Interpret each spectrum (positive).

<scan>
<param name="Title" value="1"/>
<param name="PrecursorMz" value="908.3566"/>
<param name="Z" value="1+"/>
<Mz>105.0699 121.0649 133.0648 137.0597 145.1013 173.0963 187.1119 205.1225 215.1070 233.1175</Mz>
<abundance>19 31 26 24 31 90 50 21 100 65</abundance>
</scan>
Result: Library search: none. No formula scored well. Small ions: 145.1013 C11H13+, 121.0649 C8H9O+, 105.0699 C8H9+. Retention time: 3.2 min.

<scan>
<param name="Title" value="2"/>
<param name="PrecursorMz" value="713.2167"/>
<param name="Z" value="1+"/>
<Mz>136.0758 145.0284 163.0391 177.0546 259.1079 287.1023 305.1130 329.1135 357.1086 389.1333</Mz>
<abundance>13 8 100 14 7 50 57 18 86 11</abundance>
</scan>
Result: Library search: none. Formula candidates: C27H42N2O18P+ (100% of fragment height). Small ions: 136.0758 C8H10NO+. Retention time: 3.2 min.

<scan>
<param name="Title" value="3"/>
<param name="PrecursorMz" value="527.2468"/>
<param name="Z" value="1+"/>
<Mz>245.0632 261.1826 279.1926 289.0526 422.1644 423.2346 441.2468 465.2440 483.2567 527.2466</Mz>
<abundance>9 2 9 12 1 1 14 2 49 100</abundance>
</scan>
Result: Main product ions: 483.2567 C23H40NaO9+, 289.0526 C9H14NaO9+, 245.0632 C8H14NaO7+. Ion C24H40NaO11+, likely [M+Na]+ of C24H40O11; structure open. Estimated probability 0.76. Retention time: 3.2 min.

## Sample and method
Sample origin: Cucumis melo (melon)
MS platform: Q Exactive
Study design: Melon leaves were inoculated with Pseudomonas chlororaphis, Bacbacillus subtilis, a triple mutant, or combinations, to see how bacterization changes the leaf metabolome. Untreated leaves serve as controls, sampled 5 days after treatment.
Treatment: Bacillus subtilis triple mutant alone
Material: leaves
Time: 5 days
Project: bacterized leaves
Accession: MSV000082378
